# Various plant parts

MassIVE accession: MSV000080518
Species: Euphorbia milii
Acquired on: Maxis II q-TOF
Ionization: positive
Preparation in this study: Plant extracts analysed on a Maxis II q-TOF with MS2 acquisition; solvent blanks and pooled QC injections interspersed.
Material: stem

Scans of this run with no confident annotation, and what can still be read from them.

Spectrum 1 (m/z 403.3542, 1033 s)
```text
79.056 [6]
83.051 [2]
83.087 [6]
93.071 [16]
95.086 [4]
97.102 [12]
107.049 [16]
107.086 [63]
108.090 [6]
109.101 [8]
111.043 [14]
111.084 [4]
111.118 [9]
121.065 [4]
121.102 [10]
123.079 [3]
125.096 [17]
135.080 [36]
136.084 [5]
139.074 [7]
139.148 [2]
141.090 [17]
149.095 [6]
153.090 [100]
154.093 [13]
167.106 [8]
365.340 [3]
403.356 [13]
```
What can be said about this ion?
Fragments with one fitting formula: 121.102 C9H13+, 111.118 C8H15+, 97.102 C7H13+, 93.071 C7H9+, 83.087 C6H11+, 79.056 C6H7+. Ranked ion formulas (unconfirmed): C27H47O2+ (score 0.43, explains 89%). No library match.

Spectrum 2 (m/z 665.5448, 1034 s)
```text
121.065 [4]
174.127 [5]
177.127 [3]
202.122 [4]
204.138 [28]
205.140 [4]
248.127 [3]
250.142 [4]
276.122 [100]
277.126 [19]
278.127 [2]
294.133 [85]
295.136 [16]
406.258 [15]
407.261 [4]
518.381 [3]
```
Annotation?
Ion formula probably C39H73N2O6+. (p = 0.51).
Peak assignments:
294.133: C15H20NO5+
276.122: C15H18NO4+
204.138: C13H18NO+
174.127: C12H16N+
121.065: C8H9O+

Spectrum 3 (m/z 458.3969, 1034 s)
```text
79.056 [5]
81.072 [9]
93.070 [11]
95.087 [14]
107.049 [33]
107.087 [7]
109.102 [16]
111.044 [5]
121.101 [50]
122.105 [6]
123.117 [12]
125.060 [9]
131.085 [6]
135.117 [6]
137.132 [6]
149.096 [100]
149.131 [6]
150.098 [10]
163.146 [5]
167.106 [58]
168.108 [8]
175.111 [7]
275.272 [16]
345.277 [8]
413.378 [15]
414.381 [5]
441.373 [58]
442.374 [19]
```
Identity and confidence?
Ion formula probably C30H52NO2+. (p = 0.65).
Peak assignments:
441.373: C30H49O2+ (loss of NH3)
413.378: C29H49O+ (loss of CH3NO)
345.277: C23H37O2+
275.272: C20H35+
175.111: C12H15O+
167.106: C10H15O2+
163.146: C12H19+
149.131: C11H17+
149.096: C10H13O+
137.132: C10H17+
135.117: C10H15+
131.085: C10H11+
125.060: C7H9O2+
123.117: C9H15+
121.101: C9H13+
111.044: C6H7O2+
109.102: C8H13+
107.087: C8H11+
107.049: C7H7O+
95.087: C7H11+
93.070: C7H9+
79.056: C6H7+

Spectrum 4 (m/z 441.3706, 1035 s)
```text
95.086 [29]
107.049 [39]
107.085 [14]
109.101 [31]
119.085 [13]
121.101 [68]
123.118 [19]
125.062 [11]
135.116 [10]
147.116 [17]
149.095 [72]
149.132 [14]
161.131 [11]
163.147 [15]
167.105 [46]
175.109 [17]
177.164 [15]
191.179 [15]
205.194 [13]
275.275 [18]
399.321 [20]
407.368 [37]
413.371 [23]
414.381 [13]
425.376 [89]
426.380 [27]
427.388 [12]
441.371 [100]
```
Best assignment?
Ion formula C30H49O2+; adduct and structure open. (p = 0.97).
Peak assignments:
441.371: C30H49O2+ precursor
399.321: C27H43O2+ (loss of C3H6)
275.275: C20H35+
205.194: C15H25+
191.179: C14H23+
177.164: C13H21+
167.105: C10H15O2+
163.147: C12H19+
161.131: C12H17+
149.132: C11H17+
149.095: C10H13O+
147.116: C11H15+
135.116: C10H15+
123.118: C9H15+
121.101: C9H13+
119.085: C9H11+
109.101: C8H13+
107.085: C8H11+
107.049: C7H7O+
95.086: C7H11+

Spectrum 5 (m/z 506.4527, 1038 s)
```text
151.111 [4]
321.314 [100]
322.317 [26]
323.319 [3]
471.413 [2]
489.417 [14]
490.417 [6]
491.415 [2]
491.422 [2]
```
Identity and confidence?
Ranked ion formulas (unconfirmed): C32H60NO3+ (score 0.17, explains 65%). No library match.

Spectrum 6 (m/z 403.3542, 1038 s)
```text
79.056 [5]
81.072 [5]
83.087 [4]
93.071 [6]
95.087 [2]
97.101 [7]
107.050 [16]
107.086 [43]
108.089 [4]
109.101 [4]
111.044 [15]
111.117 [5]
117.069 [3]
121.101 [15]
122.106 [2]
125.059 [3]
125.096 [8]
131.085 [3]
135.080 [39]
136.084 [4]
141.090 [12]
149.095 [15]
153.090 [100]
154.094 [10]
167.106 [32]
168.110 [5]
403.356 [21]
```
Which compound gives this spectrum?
Fragments with one fitting formula: 111.117 C8H15+, 97.101 C7H13+, 93.071 C7H9+, 79.056 C6H7+. Ranked ion formulas (unconfirmed): C27H47O2+ (score 0.41, explains 87%). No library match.

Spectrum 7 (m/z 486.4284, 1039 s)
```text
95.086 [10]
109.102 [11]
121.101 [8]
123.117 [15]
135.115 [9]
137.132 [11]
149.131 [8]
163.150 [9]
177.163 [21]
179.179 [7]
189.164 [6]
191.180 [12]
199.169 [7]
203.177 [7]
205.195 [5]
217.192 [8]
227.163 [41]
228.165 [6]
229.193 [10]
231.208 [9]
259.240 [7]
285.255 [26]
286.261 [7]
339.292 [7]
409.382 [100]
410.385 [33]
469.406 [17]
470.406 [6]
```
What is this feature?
Likely formula C32H52O2 ([M+NH4]+, ion C32H56NO2+). Class: Prenol lipids. (p = 0.89).
Peak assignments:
469.406: C32H53O2+ (loss of NH3)
409.382: C30H49+ (loss of C2H7NO2)
285.255: C21H33+
259.240: C19H31+
231.208: C17H27+
229.193: C17H25+
205.195: C15H25+
203.177: C15H23+
199.169: C12H23O2+
191.180: C14H23+
189.164: C14H21+
179.179: C13H23+
177.163: C13H21+
163.150: C12H19+
149.131: C11H17+
137.132: C10H17+
135.115: C10H15+
123.117: C9H15+
121.101: C9H13+
109.102: C8H13+
95.086: C7H11+
Structure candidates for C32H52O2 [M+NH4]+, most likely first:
lupeol acetate, C=C(C)C1CCC2(C)CCC3(C)C(CCC4C5(C)CCC(OC(C)=O)C(C)(C)C5CCC43C)C12 (18%)
taraxasterol acetate, C=C1CCC2(C)CCC3(C)C(CCC4C5(C)CCC(OC(C)=O)C(C)(C)C5CCC43C)C2C1C (12%)
Germanicol acetate, CC(=O)OC1CCC2(C)C(CCC3(C)C2CCC2C4=CC(C)(C)CCC4(C)CCC23C)C1(C)C (9%)
something else (61%)

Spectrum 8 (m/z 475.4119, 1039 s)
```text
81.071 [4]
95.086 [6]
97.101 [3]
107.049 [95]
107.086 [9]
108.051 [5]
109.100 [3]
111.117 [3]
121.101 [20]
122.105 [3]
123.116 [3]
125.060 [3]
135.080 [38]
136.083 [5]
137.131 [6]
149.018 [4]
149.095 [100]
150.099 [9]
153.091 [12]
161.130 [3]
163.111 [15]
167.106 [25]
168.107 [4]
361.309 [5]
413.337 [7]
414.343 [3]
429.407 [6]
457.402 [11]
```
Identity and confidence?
Ion formula probably C31H55O3+. This scan alone may not settle the call. (p = 0.75).
Peak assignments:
457.402: C31H53O2+ (loss of H2O)
429.407: C30H53O+ (loss of CH2O2)
413.337: C28H45O2+ (loss of C3H10O)
361.309: C24H41O2+
167.106: C10H15O2+
163.111: C11H15O+
153.091: C9H13O2+
149.095: C10H13O+
137.131: C10H17+
135.080: C9H11O+
121.101: C9H13+
107.086: C8H11+
107.049: C7H7O+
95.086: C7H11+

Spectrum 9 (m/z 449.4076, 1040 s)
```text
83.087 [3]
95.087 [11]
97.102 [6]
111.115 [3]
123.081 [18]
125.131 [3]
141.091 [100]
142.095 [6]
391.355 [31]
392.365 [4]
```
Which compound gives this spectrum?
Ion formula probably C28H53N2O2+. This ion alone may not settle the call. (p = 0.85).
Peak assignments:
391.355: C26H47O2+ (loss of C2H6N2)
141.091: C8H13O2+
123.081: C8H11O+
97.102: C7H13+
95.087: C7H11+

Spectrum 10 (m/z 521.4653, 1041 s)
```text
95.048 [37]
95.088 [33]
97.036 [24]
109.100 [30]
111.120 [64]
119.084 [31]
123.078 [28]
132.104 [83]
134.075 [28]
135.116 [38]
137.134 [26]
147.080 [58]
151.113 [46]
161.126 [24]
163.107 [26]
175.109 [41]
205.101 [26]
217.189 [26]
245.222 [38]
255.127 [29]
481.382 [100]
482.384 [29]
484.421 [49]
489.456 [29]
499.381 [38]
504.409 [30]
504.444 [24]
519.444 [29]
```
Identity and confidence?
Fragments with one fitting formula: 137.134 C10H17+. No confident formula. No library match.

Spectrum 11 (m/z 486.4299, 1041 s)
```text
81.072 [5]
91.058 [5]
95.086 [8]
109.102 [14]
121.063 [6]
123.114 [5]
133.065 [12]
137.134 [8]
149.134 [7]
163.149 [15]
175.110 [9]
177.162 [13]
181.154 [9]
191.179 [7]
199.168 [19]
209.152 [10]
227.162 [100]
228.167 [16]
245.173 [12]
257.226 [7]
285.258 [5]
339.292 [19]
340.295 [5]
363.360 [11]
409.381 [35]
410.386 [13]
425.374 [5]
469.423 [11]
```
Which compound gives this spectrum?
Ion formula probably C32H56NO2+. (p = 0.69).
Peak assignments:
425.374: C30H49O+ (loss of C2H7NO)
409.381: C30H49+ (loss of C2H7NO2)
363.360: C25H47O+
285.258: C21H33+
257.226: C19H29+
209.152: C13H21O2+
199.168: C12H23O2+
191.179: C14H23+
177.162: C13H21+
175.110: C12H15O+
163.149: C12H19+
149.134: C11H17+
137.134: C10H17+
133.065: C9H9O+
121.063: C8H9O+
109.102: C8H13+
95.086: C7H11+
Structure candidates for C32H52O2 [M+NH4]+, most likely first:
lupeol acetate, C=C(C)C1CCC2(C)CCC3(C)C(CCC4C5(C)CCC(OC(C)=O)C(C)(C)C5CCC43C)C12 (24%)
CC(=O)OC1CCC23CC24CCC2(C)C(C(C)CCC=C(C)C)CCC2(C)C4CCC3C1(C)C (9%)
delta-Amyrin acetate, CC(=O)OC1CCC2(C)C(CCC3(C)C2CCC2=C4CC(C)(C)CCC4(C)CCC23C)C1(C)C (8%)
something else (59%)

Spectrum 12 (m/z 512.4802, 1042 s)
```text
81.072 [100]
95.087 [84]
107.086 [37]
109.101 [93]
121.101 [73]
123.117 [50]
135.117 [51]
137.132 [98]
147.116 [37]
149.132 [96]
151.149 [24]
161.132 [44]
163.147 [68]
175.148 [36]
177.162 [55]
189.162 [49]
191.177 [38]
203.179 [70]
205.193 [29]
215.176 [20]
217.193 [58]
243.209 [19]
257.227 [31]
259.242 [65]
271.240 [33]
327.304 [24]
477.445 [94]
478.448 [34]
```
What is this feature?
Likely formula C35H58O ([M+NH4]+, ion C35H62NO+). (p = 0.83).
Peak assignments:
477.445: C35H57+ (loss of H2O + NH3)
327.304: C24H39+
271.240: C20H31+
259.242: C19H31+
257.227: C19H29+
243.209: C18H27+
217.193: C16H25+
205.193: C15H25+
203.179: C15H23+
191.177: C14H23+
189.162: C14H21+
177.162: C13H21+
175.148: C13H19+
163.147: C12H19+
161.132: C12H17+
151.149: C11H19+
149.132: C11H17+
147.116: C11H15+
137.132: C10H17+
135.117: C10H15+
123.117: C9H15+
121.101: C9H13+
109.101: C8H13+
107.086: C8H11+
95.087: C7H11+

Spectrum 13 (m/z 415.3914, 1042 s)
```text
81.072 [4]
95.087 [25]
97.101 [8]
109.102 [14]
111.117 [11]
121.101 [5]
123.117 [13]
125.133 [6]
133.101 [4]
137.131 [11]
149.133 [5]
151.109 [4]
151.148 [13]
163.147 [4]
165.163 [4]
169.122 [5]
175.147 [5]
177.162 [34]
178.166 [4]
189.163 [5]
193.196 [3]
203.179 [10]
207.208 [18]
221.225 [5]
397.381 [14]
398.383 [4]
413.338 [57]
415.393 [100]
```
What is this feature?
Likely formula C29H50O ([M+H]+, ion C29H51O+). (p = 0.82).
Peak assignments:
415.393: C29H51O+ precursor
397.381: C29H49+ (loss of H2O)
221.225: C16H29+
207.208: C15H27+
203.179: C15H23+
193.196: C14H25+
189.163: C14H21+
177.162: C13H21+
175.147: C13H19+
165.163: C12H21+
163.147: C12H19+
151.148: C11H19+
149.133: C11H17+
137.131: C10H17+
133.101: C10H13+
125.133: C9H17+
123.117: C9H15+
121.101: C9H13+
111.117: C8H15+
109.102: C8H13+
97.101: C7H13+
95.087: C7H11+

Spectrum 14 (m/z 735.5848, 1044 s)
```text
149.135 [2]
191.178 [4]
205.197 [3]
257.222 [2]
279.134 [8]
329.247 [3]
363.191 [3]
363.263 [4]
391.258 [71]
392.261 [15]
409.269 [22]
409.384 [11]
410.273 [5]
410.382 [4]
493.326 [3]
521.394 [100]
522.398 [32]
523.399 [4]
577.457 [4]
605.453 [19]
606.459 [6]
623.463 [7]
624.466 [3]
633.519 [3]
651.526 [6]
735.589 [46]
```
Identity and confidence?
Ion formula probably C43H79N2O7+. (p = 0.70).
Peak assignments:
735.589: C43H79N2O7+ precursor
623.463: C35H63N2O7+
605.453: C35H61N2O6+
521.394: C30H53N2O5+
409.384: C30H49+
409.269: C22H37N2O5+

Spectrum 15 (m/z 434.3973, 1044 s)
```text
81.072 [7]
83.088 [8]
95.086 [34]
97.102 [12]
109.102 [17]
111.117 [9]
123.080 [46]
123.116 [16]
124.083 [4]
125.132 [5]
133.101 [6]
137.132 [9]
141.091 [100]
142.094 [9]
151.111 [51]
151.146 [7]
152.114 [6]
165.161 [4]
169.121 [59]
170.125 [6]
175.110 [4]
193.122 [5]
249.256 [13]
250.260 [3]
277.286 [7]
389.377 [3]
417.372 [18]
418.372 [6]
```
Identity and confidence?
Likely formula C28H48O2 ([M+NH4]+, ion C28H52NO2+). (p = 0.83).
Peak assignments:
417.372: C28H49O2+ (loss of NH3)
277.286: C20H37+
249.256: C18H33+
193.122: C12H17O2+
169.121: C10H17O2+
151.146: C11H19+
151.111: C10H15O+
141.091: C8H13O2+
137.132: C10H17+
133.101: C10H13+
125.132: C9H17+
123.116: C9H15+
123.080: C8H11O+
111.117: C8H15+
109.102: C8H13+
97.102: C7H13+
95.086: C7H11+

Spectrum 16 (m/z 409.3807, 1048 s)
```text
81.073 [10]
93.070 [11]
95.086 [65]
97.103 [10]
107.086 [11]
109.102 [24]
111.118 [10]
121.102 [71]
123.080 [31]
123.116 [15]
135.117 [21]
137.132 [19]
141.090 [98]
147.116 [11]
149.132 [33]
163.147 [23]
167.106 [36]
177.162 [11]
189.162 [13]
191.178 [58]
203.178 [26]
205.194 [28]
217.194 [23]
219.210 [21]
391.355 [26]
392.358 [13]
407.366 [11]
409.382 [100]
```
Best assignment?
Ion formula C30H49+; adduct and structure open. (p = 0.98).
Peak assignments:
409.382: C30H49+ precursor
219.210: C16H27+
217.194: C16H25+
205.194: C15H25+
203.178: C15H23+
191.178: C14H23+
189.162: C14H21+
177.162: C13H21+
163.147: C12H19+
149.132: C11H17+
147.116: C11H15+
137.132: C10H17+
135.117: C10H15+
123.116: C9H15+
121.102: C9H13+
111.118: C8H15+
109.102: C8H13+
107.086: C8H11+
97.103: C7H13+
95.086: C7H11+
93.070: C7H9+

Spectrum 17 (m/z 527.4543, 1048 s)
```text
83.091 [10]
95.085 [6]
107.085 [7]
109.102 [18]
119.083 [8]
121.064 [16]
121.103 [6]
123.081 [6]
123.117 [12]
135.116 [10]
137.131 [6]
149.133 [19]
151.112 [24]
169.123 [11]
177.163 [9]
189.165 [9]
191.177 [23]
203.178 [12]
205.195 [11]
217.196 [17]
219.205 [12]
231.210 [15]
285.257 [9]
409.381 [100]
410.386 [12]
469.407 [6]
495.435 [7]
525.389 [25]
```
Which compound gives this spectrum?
Ion formula probably C34H59N2O2+. This ion alone may not settle the call. (p = 0.80).
Peak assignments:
495.435: C33H55N2O+ (loss of CH4O)
469.407: C32H53O2+ (loss of C2H6N2)
285.257: C21H33+
231.210: C17H27+
219.205: C11H27N2O2+
217.196: C16H25+
205.195: C15H25+
203.178: C15H23+
189.165: C14H21+
177.163: C13H21+
169.123: C10H17O2+
151.112: C10H15O+
149.133: C11H17+
137.131: C10H17+
135.116: C10H15+
123.117: C9H15+
123.081: C8H11O+
121.103: C9H13+
121.064: C8H9O+
119.083: C9H11+
109.102: C8H13+
107.085: C8H11+
95.085: C7H11+

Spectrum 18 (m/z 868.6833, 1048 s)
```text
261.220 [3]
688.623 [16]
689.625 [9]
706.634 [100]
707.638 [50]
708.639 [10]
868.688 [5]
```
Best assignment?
Mass differences fit C6H10O5 to 706.634, C6H12O6 to 688.623. No confident formula. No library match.

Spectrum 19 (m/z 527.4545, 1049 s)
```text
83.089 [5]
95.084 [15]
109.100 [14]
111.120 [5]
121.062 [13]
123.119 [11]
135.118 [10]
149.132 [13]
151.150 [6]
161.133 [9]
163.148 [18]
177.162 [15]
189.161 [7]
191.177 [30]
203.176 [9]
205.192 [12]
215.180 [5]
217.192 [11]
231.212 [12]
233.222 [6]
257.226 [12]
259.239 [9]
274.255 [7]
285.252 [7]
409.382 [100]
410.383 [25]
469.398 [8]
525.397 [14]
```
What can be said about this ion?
Ion formula probably C34H59N2O2+. This ion alone may not settle the call. (p = 0.88).
Peak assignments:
469.398: C32H53O2+ (loss of C2H6N2)
285.252: C16H33N2O2+
274.255: C19H32N+
257.226: C19H29+
233.222: C12H29N2O2+
231.212: C17H27+
215.180: C16H23+
205.192: C10H25N2O2+
203.176: C10H23N2O2+
189.161: C9H21N2O2+
177.162: C13H21+
163.148: C12H19+
161.133: C12H17+
149.132: C11H17+
135.118: C10H15+
109.100: C8H13+
95.084: C7H11+
